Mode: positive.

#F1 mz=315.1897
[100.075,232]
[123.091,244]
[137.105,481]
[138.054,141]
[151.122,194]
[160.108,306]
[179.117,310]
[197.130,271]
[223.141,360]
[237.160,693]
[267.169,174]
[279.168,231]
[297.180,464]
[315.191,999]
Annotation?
Mass differences fit H2O to 297.180, 2 H2O to 279.168. Elutes at 3.4 min.

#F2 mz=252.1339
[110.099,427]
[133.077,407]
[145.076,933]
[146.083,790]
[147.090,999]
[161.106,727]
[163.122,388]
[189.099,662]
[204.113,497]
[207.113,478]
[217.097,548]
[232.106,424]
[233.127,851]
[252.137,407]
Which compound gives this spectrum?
Mass differences fit H2O + NH3 to 217.097, CH3NO to 207.113. Fragments with one fitting formula: 163.122 C10H15N2+. Elutes at 3.4 min.

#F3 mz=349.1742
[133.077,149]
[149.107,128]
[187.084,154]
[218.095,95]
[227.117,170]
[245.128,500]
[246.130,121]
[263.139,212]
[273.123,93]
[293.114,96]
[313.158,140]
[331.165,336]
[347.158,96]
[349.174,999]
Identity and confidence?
Mass differences fit H2O to 331.165. Formula candidates: C18H25N2O5+, score 0.37; C16H26N2NaO5+, score 0.11. Elutes at 3.5 min.

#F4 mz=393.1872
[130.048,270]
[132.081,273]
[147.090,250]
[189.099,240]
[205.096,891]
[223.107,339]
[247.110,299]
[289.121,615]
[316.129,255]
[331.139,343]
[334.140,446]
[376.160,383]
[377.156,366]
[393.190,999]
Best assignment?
Mass differences fit NH3 to 376.160. Fragments with one fitting formula: 132.081 C9H10N+. Elutes at 3.5 min.

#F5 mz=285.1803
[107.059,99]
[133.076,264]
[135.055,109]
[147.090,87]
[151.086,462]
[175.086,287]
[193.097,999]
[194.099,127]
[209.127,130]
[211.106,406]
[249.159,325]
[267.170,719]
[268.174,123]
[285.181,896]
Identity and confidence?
Ion formula probably C14H25N2O4+. Elutes at 3.5 min.
Fragment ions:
  285.181: precursor
  267.170: C14H23N2O3+ (loss of H2O)
  249.159: C14H21N2O2+ (loss of 2 H2O)
  211.106: C10H15N2O3+ (loss of C4H10O)
  209.127: C11H17N2O2+ (loss of C3H8O2)
  151.086: C8H11N2O+ (loss of C6H14O3)
  147.090: C9H11N2+ (loss of C5H14O4)
  135.055: C7H7N2O+ (loss of C7H18O3)
  133.076: C8H9N2+ (loss of C6H16O4)
  107.059: C6H7N2+ (loss of C8H18O4)

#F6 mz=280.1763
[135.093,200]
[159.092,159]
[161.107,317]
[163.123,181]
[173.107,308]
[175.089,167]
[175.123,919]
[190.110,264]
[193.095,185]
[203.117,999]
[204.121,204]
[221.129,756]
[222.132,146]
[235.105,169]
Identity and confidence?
Unknown. Elutes at 3.5 min.

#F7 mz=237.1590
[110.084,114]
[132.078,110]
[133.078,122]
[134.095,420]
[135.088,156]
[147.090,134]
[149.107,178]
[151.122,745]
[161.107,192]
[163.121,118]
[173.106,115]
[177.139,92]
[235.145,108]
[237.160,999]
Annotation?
Ion formula probably C13H21N2O2+. Elutes at 3.5 min.
Fragment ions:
  237.160: precursor
  177.139: C11H17N2+ (loss of C2H4O2)
  173.106: C11H13N2+ (loss of C2H8O2)
  161.107: C10H13N2+ (loss of C3H8O2)
  151.122: C9H15N2+ (loss of C4H6O2)
  149.107: C9H13N2+ (loss of C4H8O2)
  134.095: C9H12N+ (loss of C4H9NO2)

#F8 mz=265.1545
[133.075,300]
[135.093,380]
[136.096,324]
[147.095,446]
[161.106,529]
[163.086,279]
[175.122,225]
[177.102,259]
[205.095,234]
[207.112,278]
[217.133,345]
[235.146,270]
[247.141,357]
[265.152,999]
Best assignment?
Ion C14H21N2O3+, likely [M+H]+ of C14H20N2O3; structure open. Elutes at 3.6 min.

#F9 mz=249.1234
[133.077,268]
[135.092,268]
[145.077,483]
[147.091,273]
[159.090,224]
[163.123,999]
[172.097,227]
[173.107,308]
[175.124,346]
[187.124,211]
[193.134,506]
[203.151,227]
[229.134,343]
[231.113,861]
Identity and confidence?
Ion C13H17N2O3+, likely [M+H]+ of C13H16N2O3; structure open. Elutes at 3.6 min.
Fragment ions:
  231.113: C13H15N2O2+ (loss of H2O)
  193.134: C11H17N2O+ (loss of C2O2)
  175.124: C11H15N2+ (loss of C2H2O3)
  173.107: C11H13N2+ (loss of C2H4O3)
  172.097: C8H14NO3+ (loss of C5H3N)
  163.123: C10H15N2+ (loss of C3H2O3)
  159.090: C10H11N2+ (loss of C3H6O3)
  147.091: C9H11N2+ (loss of C4H6O3)
  145.077: C9H9N2+ (loss of C4H8O3)
  135.092: C8H11N2+ (loss of C5H6O3)
  133.077: C8H9N2+ (loss of C5H8O3)

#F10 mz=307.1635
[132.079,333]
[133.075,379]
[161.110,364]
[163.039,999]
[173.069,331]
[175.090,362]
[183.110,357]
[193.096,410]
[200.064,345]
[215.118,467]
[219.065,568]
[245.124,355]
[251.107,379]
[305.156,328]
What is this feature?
Ion C16H23N2O4+, likely [M+H]+ of C16H22N2O4; structure open. This scan alone may not settle the call. Elutes at 3.6 min.
Fragment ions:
  219.065: C12H11O4+ (loss of C4H12N2)
  215.118: C13H15N2O+ (loss of C3H8O3)
  193.096: C10H13N2O2+ (loss of C6H10O2)
  163.039: C9H7O3+ (loss of C7H16N2O)
  133.075: C8H9N2+ (loss of C8H14O4)

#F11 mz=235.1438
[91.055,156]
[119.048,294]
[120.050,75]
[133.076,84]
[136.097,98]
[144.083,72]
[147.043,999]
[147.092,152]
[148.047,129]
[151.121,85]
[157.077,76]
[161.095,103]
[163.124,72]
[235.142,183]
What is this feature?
Ion C13H19N2O2+, likely [M+H]+ of C13H18N2O2; structure open. Elutes at 3.6 min.
Candidates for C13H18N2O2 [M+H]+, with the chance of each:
  Coumaroyl putrescin, NCCCCNC(=O)C=Cc1ccc(O)cc1: 41%
  other: 59%
Fragment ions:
  235.142: precursor
  161.095: C11H13O+ (loss of C2H6N2O)
  157.077: C10H9N2+ (loss of C3H10O2)
  147.092: C9H11N2+ (loss of C4H8O2)
  147.043: C9H7O2+ (loss of C4H12N2)
  133.076: C8H9N2+ (loss of C5H10O2)
  119.048: C8H7O+ (loss of C5H12N2O)
  91.055: C7H7+ (loss of C6H12N2O2)

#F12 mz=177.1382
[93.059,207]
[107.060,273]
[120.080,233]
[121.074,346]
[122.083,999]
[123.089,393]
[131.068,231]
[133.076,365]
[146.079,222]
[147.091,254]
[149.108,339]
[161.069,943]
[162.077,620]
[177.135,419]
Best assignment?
Ion C11H17N2+, likely [M+H]+ of C11H16N2; structure open. Some main peaks are unassigned, so the spectrum may be mixed. Elutes at 3.6 min.

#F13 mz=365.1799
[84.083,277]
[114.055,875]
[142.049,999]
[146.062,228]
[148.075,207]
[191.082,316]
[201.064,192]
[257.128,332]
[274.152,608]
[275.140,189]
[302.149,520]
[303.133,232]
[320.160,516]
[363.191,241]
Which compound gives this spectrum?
Ion formula probably C15H26N4NaO5+. The call may need more than this one scan. Elutes at 3.6 min.
Fragment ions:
  320.160: C14H23N3NaO4+ (loss of CH3NO)
  303.133: C14H20N2NaO4+ (loss of CH6N2O)
  275.140: C15H19N2O3+ (loss of H7N2NaO2)
  274.152: C13H21N3NaO2+ (loss of C2H5NO3)
  201.064: C9H10N2NaO2+ (loss of C6H16N2O3)
  148.075: C9H10NO+
  142.049: C6H8NO3+
  114.055: C5H8NO2+

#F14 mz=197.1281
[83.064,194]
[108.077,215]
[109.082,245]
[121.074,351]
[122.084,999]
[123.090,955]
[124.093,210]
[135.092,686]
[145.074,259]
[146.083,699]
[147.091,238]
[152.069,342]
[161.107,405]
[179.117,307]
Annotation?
Ion formula probably C10H17N2O2+. The call may need more than this one scan. Elutes at 3.7 min.
Fragment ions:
  179.117: C10H15N2O+ (loss of H2O)
  161.107: C10H13N2+ (loss of 2 H2O)
  147.091: C9H11N2+ (loss of CH6O2)
  146.083: C9H10N2+•
  135.092: C8H11N2+ (loss of C2H6O2)
  123.090: C7H11N2+ (loss of C3H6O2)
  122.084: C7H10N2+•

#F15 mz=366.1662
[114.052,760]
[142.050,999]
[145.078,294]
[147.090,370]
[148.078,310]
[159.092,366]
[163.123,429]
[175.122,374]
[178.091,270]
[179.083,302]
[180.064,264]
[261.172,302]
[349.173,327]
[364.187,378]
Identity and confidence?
Fragments with one fitting formula: 142.050 C6H8NO3+. Elutes at 3.7 min.

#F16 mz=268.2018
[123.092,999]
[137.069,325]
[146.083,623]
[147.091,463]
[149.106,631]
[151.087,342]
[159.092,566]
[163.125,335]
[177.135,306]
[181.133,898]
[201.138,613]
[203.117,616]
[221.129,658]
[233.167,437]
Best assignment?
Ion formula probably C14H26N3O2+. Elutes at 3.7 min.

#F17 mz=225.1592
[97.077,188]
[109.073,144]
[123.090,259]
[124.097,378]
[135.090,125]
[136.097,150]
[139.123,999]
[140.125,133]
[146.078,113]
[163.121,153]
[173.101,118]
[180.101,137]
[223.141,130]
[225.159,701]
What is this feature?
Ion formula probably C12H21N2O2+. This scan alone may not settle the call. Elutes at 3.7 min.

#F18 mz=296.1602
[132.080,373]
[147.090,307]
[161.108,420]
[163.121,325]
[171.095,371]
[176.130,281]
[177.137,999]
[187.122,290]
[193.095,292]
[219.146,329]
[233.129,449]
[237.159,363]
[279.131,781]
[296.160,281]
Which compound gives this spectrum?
Ion formula probably C14H22N3O4+. Elutes at 3.7 min.
Fragment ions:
  237.159: C13H21N2O2+ (loss of CHNO2)
  233.129: C13H17N2O2+ (loss of CH5NO2)
  187.122: C12H15N2+ (loss of C2H7NO4)
  177.137: C11H17N2+ (loss of C3H5NO4)
  176.130: C11H16N2+•
  161.108: C10H13N2+ (loss of C4H9NO4)
  147.090: C9H11N2+ (loss of C5H11NO4)
  132.080: C9H10N+ (loss of C5H12N2O4)

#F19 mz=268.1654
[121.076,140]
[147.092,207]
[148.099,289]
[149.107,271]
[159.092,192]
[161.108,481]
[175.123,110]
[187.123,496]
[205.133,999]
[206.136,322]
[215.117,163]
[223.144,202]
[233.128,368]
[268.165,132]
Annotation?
Ion formula probably C13H22N3O3+. Elutes at 3.7 min.
Fragment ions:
  268.165: precursor
  233.128: C13H17N2O2+ (loss of H2O + NH3)
  223.144: C12H19N2O2+ (loss of CH3NO)
  215.117: C13H15N2O+ (loss of 2 H2O + NH3)
  205.133: C12H17N2O+ (loss of CH5NO2)
  187.123: C12H15N2+ (loss of CH7NO3)
  175.123: C11H15N2+ (loss of C2H7NO3)
  161.108: C10H13N2+ (loss of C3H9NO3)
  159.092: C10H11N2+ (loss of C3H11NO3)
  149.107: C9H13N2+ (loss of C4H9NO3)
  148.099: C9H12N2+•
  147.092: C9H11N2+ (loss of C4H11NO3)
  121.076: C7H9N2+ (loss of C6H13NO3)

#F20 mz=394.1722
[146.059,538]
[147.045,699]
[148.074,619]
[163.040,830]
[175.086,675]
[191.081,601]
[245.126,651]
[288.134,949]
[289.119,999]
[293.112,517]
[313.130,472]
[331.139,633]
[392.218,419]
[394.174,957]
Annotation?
Ion formula probably C17H24N5O6+. This scan alone may not settle the call. Elutes at 3.7 min.
Fragment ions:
  394.174: precursor
  331.139: C16H19N4O4+ (loss of CH5NO2)
  313.130: C16H17N4O3+ (loss of CH7NO3)
  293.112: C14H17N2O5+ (loss of C3H7N3O)
  289.119: C15H17N2O4+ (loss of C2H7N3O2)
  288.134: C15H18N3O3+ (loss of C2H6N2O3)
  191.081: C10H11N2O2+
  175.086: C10H11N2O+
  163.040: C9H7O3+
  146.059: C9H8NO+

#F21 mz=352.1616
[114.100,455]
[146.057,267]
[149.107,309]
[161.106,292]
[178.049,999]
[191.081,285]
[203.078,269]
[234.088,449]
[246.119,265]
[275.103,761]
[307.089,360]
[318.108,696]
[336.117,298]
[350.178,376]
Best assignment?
Fragments with one fitting formula: 149.107 C9H13N2+. Elutes at 3.7 min.

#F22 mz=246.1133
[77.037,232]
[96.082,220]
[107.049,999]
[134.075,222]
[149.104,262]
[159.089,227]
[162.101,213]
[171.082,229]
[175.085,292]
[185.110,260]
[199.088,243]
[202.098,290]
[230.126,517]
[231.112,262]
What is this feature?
Ion formula probably C14H16NO3+. Some main peaks are unassigned, so the spectrum may be mixed. Elutes at 3.7 min.

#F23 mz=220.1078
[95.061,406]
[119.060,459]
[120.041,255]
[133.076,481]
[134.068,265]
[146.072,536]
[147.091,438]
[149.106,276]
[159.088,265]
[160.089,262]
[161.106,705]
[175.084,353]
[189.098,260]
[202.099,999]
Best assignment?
Ion C11H14N3O2+, likely [M+H]+ of C11H13N3O2; structure open. Elutes at 3.8 min.

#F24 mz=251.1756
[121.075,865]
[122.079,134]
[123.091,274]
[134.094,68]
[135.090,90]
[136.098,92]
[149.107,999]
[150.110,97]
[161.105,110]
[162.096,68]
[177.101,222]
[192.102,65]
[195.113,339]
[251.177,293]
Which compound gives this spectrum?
Ion C14H23N2O2+, likely [M+H]+ of C14H22N2O2; structure open. Elutes at 3.8 min.
Candidates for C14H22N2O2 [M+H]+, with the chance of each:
  4-[6-(dimethylamino)-3-pyridinyl]-2,2-dimethyloxan-4-ol, CN(C)c1ccc(C2(O)CCOC(C)(C)C2)cn1: 12%
  other: 88%
Fragment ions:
  251.177: precursor
  195.113: C10H15N2O2+ (loss of C4H8)
  192.102: C11H14NO2+ (loss of C3H9N)
  177.101: C10H13N2O+ (loss of C4H10O)
  149.107: C9H13N2+ (loss of C5H10O2)
  135.090: C8H11N2+ (loss of C6H12O2)
  123.091: C7H11N2+ (loss of C7H12O2)
  121.075: C7H9N2+ (loss of C7H14O2)

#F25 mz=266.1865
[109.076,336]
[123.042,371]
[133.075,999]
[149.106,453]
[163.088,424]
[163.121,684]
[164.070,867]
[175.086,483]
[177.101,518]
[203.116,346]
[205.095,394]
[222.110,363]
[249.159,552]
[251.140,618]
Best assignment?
Ion formula probably C14H24N3O2+. This ion alone may not settle the call. Elutes at 3.8 min.
Fragment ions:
  249.159: C14H21N2O2+ (loss of NH3)
  203.116: C12H15N2O+ (loss of C2H9NO)
  177.101: C10H13N2O+ (loss of C4H11NO)
  164.070: C9H10NO2+ (loss of C5H14N2)
  163.121: C10H15N2+ (loss of C4H9NO2)
  149.106: C9H13N2+ (loss of C5H11NO2)
  133.075: C8H9N2+ (loss of C6H15NO2)
  123.042: C5H5N3O+•
  109.076: C6H9N2+ (loss of C8H15NO2)

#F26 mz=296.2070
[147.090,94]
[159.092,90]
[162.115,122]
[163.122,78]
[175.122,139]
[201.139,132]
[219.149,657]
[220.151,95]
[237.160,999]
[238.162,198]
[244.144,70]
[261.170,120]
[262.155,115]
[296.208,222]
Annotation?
Ion formula probably C14H26N5O2+. Elutes at 3.8 min.
Fragment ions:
  296.208: precursor
  261.170: C14H21N4O+ (loss of H2O + NH3)
  237.160: C13H21N2O2+ (loss of CH5N3)
  219.149: C13H19N2O+ (loss of CH7N3O)
  201.139: C13H17N2+ (loss of CH9N3O2)
  175.122: C11H15N2+ (loss of C3H11N3O2)
  163.122: C10H15N2+ (loss of C4H11N3O2)
  162.115: C10H14N2+•
  159.092: C10H11N2+ (loss of C4H15N3O2)
  147.090: C9H11N2+ (loss of C5H15N3O2)

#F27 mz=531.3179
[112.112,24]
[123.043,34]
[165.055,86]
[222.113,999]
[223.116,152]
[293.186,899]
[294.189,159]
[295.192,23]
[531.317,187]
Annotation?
Likely Kukoamine A, O=C(CCc1ccc(O)c(O)c1)NCCCNCCCCNCCCNC(=O)CCc1ccc(O)c(O)c1 (C28H42N4O6, [M+H]+). Elutes at 3.8 min.
Candidates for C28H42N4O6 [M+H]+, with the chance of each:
  Kukoamine A, O=C(CCc1ccc(O)c(O)c1)NCCCNCCCCNCCCNC(=O)CCc1ccc(O)c(O)c1: 80%
  Kukoamine B, NCCCN(CCCCNCCCNC(=O)CCc1ccc(O)c(O)c1)C(=O)CCc1ccc(O)c(O)c1: 14%
  other: 6%
Fragment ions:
  531.317: precursor
  293.186: C16H25N2O3+
  222.113: C12H16NO3+
  165.055: C9H9O3+

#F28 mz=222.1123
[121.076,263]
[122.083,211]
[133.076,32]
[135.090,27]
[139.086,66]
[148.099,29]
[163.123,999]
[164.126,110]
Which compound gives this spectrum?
Ion formula probably C12H16NO3+. Possibly formed in the source. Some main peaks are unassigned, so the spectrum may be mixed. Elutes at 3.8 min.

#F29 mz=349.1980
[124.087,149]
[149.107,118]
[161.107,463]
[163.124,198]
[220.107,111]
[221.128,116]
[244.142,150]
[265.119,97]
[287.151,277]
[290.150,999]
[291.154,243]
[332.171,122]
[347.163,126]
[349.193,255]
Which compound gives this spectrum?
Mass differences fit NH3 to 332.171. Fragments with one fitting formula: 149.107 C9H13N2+. Formula candidates: C16H25N6O3+, score 0.36. Elutes at 3.9 min.

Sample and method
Organism or sample type: Solanum tuberosum
Mass spectrometer: maXis Impact
Strain: Purple Majesty
Flesh color: Purple
Material: potato tuber
Treatment: Chips
Method: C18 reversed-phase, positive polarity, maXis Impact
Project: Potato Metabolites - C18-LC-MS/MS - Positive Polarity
Keywords: Potato metabolites
Accession: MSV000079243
